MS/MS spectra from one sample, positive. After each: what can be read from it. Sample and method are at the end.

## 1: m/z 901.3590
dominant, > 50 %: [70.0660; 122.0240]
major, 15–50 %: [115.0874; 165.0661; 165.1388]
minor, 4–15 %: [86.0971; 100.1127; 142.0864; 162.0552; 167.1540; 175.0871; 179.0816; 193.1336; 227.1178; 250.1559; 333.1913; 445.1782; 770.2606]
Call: Low-mass fragments fit 165.1388 C10H17N2+, 115.0874 C5H11N2O+, 100.1127 C6H14N+, 86.0971 C5H12N+, 70.0660 C4H8N+. Commonly read as 70.0660 (proline immonium), though other structures fit. Retention time: 817 s.

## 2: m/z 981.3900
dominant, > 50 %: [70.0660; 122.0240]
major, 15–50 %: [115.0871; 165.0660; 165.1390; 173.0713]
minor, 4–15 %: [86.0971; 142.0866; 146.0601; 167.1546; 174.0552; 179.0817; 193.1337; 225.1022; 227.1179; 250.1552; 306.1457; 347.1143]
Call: Low-mass fragments fit 167.1546 C10H19N2+, 165.1390 C10H17N2+, 142.0866 C7H12NO2+, 115.0871 C5H11N2O+, 86.0971 C5H12N+, 70.0660 C4H8N+. Commonly read as 70.0660 (proline immonium), though other structures fit. Retention time: 822 s.

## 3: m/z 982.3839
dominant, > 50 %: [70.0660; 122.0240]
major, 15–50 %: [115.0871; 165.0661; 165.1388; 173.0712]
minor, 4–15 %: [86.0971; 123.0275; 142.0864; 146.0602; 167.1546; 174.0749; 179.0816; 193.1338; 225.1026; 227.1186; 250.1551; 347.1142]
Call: Low-mass fragments fit 167.1546 C10H19N2+, 165.1388 C10H17N2+, 115.0871 C5H11N2O+, 86.0971 C5H12N+, 70.0660 C4H8N+. Commonly read as 70.0660 (proline immonium), though other structures fit. Retention time: 831 s.

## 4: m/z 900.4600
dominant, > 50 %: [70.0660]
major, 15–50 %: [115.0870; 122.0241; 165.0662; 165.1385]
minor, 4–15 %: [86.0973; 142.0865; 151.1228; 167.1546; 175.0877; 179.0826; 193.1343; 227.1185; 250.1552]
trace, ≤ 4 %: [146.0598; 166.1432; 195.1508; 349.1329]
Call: Low-mass fragments fit 167.1546 C10H19N2+, 165.1385 C10H17N2+, 115.0870 C5H11N2O+, 70.0660 C4H8N+. Commonly read as 70.0660 (proline immonium), though other structures fit. Retention time: 799 s.

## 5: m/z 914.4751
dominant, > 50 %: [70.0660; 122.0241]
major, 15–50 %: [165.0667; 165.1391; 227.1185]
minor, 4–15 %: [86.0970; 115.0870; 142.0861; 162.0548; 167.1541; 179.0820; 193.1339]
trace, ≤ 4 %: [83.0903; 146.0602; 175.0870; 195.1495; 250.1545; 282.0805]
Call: Low-mass fragments fit 165.1391 C10H17N2+, 115.0870 C5H11N2O+, 86.0970 C5H12N+, 70.0660 C4H8N+. Commonly read as 70.0660 (proline immonium), though other structures fit. Retention time: 821 s.

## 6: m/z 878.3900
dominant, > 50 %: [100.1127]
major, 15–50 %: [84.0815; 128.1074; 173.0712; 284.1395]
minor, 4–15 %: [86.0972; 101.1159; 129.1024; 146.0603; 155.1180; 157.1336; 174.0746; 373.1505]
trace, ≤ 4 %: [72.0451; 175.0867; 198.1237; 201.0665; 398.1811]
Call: Low-mass fragments fit 128.1074 C7H14NO+, 100.1127 C6H14N+, 86.0972 C5H12N+, 84.0815 C5H10N+. Commonly read as 84.0815 (lysine or pipecolate immonium), though other structures fit. Retention time: 824 s.

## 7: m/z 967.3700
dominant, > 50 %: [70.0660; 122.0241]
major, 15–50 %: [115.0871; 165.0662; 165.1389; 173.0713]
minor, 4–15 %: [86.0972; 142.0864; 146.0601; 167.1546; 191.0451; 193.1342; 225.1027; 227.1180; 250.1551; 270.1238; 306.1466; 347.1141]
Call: Low-mass fragments fit 167.1546 C10H19N2+, 165.1389 C10H17N2+, 115.0871 C5H11N2O+, 86.0972 C5H12N+, 70.0660 C4H8N+. Commonly read as 70.0660 (proline immonium), though other structures fit. Retention time: 798 s.

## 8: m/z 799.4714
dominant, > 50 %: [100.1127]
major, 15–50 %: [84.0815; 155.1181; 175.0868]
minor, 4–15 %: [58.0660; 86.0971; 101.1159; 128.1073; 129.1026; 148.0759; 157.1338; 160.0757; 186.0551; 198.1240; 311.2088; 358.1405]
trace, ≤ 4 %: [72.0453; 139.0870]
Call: Ion formula probably C40H63N8O9+. Class: Carboxylic acids and derivatives. Estimated probability 0.80. Retention time: 792 s.
Peak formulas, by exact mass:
- 58.0660 C3H8N+
- 84.0815 C5H10N+
- 86.0971 C5H12N+
- 100.1127 C6H14N+
- 128.1073 C7H14NO+
- 129.1026 C6H13N2O+
- 148.0759 C9H10NO+
- 155.1181 C8H15N2O+
- 157.1338 C8H17N2O+
- 160.0757 C10H10NO+
- 175.0868 C10H11N2O+
- 186.0551 C11H8NO2+
- 198.1240 C9H16N3O2+
- 358.1405 C18H20N3O5+

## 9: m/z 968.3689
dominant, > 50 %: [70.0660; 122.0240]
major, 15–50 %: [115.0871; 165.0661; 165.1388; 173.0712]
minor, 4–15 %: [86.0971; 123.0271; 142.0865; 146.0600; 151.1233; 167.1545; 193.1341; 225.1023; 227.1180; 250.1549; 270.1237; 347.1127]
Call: Low-mass fragments fit 167.1545 C10H19N2+, 165.1388 C10H17N2+, 151.1233 C9H15N2+, 115.0871 C5H11N2O+, 86.0971 C5H12N+, 70.0660 C4H8N+. Commonly read as 70.0660 (proline immonium), though other structures fit. Retention time: 811 s.

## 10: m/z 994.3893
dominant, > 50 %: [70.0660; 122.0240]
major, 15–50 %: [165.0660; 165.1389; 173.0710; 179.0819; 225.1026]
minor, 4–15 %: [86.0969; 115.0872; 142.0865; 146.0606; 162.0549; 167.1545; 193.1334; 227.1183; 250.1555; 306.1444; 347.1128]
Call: Low-mass fragments fit 167.1545 C10H19N2+, 165.1389 C10H17N2+, 115.0872 C5H11N2O+, 86.0969 C5H12N+, 70.0660 C4H8N+. Commonly read as 70.0660 (proline immonium), though other structures fit. Retention time: 841 s.

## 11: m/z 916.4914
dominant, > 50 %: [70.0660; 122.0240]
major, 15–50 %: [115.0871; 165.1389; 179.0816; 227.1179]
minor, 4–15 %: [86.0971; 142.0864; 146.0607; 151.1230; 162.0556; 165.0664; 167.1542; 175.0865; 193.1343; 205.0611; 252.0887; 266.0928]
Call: Ion formula probably C47H66N9O10+. Estimated probability 0.64. Retention time: 828 s.
Peak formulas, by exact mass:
- 70.0660 C4H8N+
- 86.0971 C5H12N+
- 115.0871 C5H11N2O+
- 122.0240 C6H4NO2+
- 142.0864 C7H12NO2+
- 146.0607 C9H8NO+
- 151.1230 C9H15N2+
- 162.0556 C9H8NO2+
- 165.0664 C8H9N2O2+
- 165.1389 C10H17N2+
- 167.1542 C10H19N2+
- 175.0865 C10H11N2O+
- 179.0816 C9H11N2O2+
- 193.1343 C11H17N2O+
- 205.0611 C10H9N2O3+
- 227.1179 C14H15N2O+
- 266.0928 C15H12N3O2+

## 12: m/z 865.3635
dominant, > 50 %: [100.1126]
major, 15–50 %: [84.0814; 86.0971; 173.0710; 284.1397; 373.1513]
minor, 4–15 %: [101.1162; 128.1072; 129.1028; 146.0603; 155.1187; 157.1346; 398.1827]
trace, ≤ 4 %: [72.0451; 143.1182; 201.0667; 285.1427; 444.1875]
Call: Low-mass fragments fit 157.1346 C8H17N2O+, 155.1187 C8H15N2O+, 129.1028 C6H13N2O+, 100.1126 C6H14N+, 86.0971 C5H12N+, 84.0814 C5H10N+. Commonly read as 86.0971 (leucine or isoleucine immonium), 84.0814 (lysine or pipecolate immonium), though other structures fit. Retention time: 795 s.

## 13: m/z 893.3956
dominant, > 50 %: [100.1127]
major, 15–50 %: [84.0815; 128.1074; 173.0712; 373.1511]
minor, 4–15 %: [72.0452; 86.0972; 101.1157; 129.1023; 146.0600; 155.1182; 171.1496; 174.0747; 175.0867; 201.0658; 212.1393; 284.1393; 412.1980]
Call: Low-mass fragments fit 128.1074 C7H14NO+, 100.1127 C6H14N+, 86.0972 C5H12N+, 84.0815 C5H10N+. Commonly read as 84.0815 (lysine or pipecolate immonium), though other structures fit. Retention time: 828 s.

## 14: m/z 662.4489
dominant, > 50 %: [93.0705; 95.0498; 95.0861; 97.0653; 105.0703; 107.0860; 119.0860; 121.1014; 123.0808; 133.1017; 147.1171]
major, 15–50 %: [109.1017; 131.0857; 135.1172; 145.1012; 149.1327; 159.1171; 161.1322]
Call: Tentative formulas, best first: C34H64NO11+ (96% of fragment height). Low-mass fragments fit 159.1171 C12H15+, 149.1327 C11H17+, 147.1171 C11H15+, 145.1012 C11H13+, 135.1172 C10H15+, 133.1017 C10H13+, 131.0857 C10H11+, 123.0808 C8H11O+, 121.1014 C9H13+, 119.0860 C9H11+, 109.1017 C8H13+, 107.0860 C8H11+, 105.0703 C8H9+, 97.0653 C6H9O+, 95.0861 C7H11+, 95.0498 C6H7O+, 93.0705 C7H9+. Retention time: 822 s.

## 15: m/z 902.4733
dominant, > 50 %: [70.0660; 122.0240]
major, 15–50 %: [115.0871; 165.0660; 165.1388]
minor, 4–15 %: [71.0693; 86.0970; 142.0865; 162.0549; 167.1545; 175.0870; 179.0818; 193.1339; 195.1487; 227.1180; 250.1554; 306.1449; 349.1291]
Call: Low-mass fragments fit 167.1545 C10H19N2+, 165.1388 C10H17N2+, 115.0871 C5H11N2O+, 86.0970 C5H12N+, 70.0660 C4H8N+. Commonly read as 70.0660 (proline immonium), though other structures fit. Retention time: 814 s.

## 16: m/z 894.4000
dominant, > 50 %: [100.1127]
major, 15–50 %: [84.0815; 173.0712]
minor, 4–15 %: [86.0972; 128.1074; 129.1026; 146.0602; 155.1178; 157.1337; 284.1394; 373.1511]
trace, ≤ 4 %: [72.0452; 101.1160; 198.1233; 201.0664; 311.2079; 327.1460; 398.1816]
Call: Low-mass fragments fit 129.1026 C6H13N2O+, 128.1074 C7H14NO+, 100.1127 C6H14N+, 86.0972 C5H12N+, 84.0815 C5H10N+. Commonly read as 84.0815 (lysine or pipecolate immonium), though other structures fit. Retention time: 816 s.

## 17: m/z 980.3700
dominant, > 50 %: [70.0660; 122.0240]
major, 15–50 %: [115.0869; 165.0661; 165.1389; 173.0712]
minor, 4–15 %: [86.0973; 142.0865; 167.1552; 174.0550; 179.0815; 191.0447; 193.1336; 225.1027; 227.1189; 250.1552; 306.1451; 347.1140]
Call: Low-mass fragments fit 167.1552 C10H19N2+, 165.1389 C10H17N2+, 115.0869 C5H11N2O+, 86.0973 C5H12N+, 70.0660 C4H8N+. Commonly read as 70.0660 (proline immonium), though other structures fit. Retention time: 819 s.

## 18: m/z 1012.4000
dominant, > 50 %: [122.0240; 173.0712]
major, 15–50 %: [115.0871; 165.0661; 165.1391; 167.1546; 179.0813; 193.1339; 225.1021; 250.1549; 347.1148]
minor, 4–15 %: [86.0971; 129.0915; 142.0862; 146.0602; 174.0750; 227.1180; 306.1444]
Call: Low-mass fragments fit 167.1546 C10H19N2+, 165.1391 C10H17N2+, 129.0915 C7H13O2+, 115.0871 C5H11N2O+, 86.0971 C5H12N+. Retention time: 801 s.

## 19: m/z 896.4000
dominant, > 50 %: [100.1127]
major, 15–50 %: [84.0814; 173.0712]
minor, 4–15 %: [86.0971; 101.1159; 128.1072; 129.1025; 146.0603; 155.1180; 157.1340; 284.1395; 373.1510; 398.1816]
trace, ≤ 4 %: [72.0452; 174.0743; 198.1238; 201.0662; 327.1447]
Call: Low-mass fragments fit 157.1340 C8H17N2O+, 100.1127 C6H14N+, 86.0971 C5H12N+, 84.0814 C5H10N+. Commonly read as 84.0814 (lysine or pipecolate immonium), though other structures fit. Retention time: 816 s.

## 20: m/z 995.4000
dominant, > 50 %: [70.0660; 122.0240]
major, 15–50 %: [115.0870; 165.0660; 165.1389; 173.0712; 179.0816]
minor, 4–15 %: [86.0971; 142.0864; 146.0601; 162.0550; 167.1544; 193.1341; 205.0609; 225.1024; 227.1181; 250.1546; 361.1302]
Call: Low-mass fragments fit 167.1544 C10H19N2+, 165.1389 C10H17N2+, 115.0870 C5H11N2O+, 86.0971 C5H12N+, 70.0660 C4H8N+. Commonly read as 70.0660 (proline immonium), though other structures fit. Retention time: 847 s.

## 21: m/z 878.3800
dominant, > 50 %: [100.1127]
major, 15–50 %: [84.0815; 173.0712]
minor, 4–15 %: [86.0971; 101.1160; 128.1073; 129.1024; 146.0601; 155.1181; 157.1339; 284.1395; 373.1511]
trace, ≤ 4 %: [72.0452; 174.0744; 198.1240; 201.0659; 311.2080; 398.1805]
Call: Low-mass fragments fit 128.1073 C7H14NO+, 100.1127 C6H14N+, 86.0971 C5H12N+, 84.0815 C5H10N+. Commonly read as 84.0815 (lysine or pipecolate immonium), though other structures fit. Retention time: 817 s.

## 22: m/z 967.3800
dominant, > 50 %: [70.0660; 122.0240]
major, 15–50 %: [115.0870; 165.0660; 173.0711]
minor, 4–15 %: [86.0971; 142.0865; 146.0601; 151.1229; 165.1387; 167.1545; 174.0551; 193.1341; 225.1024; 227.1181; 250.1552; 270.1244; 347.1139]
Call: Low-mass fragments fit 167.1545 C10H19N2+, 165.1387 C10H17N2+, 151.1229 C9H15N2+, 115.0870 C5H11N2O+, 86.0971 C5H12N+, 70.0660 C4H8N+. Commonly read as 70.0660 (proline immonium), though other structures fit. Retention time: 804 s.

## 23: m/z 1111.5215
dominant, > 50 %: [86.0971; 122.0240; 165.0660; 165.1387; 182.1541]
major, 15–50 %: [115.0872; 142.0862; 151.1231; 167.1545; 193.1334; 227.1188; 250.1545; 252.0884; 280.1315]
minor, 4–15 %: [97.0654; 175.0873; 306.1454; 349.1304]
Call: Low-mass fragments fit 167.1545 C10H19N2+, 165.1387 C10H17N2+, 151.1231 C9H15N2+, 115.0872 C5H11N2O+, 97.0654 C6H9O+, 86.0971 C5H12N+. Commonly read as 86.0971 (leucine or isoleucine immonium), though other structures fit. Retention time: 838 s.

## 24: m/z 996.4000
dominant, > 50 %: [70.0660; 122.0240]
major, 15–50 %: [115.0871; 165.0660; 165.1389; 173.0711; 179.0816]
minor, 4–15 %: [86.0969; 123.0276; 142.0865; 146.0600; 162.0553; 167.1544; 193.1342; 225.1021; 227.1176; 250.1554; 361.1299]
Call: Low-mass fragments fit 167.1544 C10H19N2+, 165.1389 C10H17N2+, 115.0871 C5H11N2O+, 86.0969 C5H12N+, 70.0660 C4H8N+. Commonly read as 70.0660 (proline immonium), though other structures fit. Retention time: 846 s.

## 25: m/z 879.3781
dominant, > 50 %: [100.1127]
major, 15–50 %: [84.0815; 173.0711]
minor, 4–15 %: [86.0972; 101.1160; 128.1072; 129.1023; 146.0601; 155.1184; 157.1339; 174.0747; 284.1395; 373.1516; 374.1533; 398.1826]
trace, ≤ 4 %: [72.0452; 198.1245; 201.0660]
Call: Low-mass fragments fit 155.1184 C8H15N2O+, 100.1127 C6H14N+, 86.0972 C5H12N+, 84.0815 C5H10N+. Commonly read as 84.0815 (lysine or pipecolate immonium), though other structures fit. Retention time: 814 s.

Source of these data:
Organism or sample type: Theonella swinhoei
Instrument: Q Exactive
Preparation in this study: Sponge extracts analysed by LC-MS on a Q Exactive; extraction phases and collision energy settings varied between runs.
Dataset: Theonella swinhoei (white chemotype)
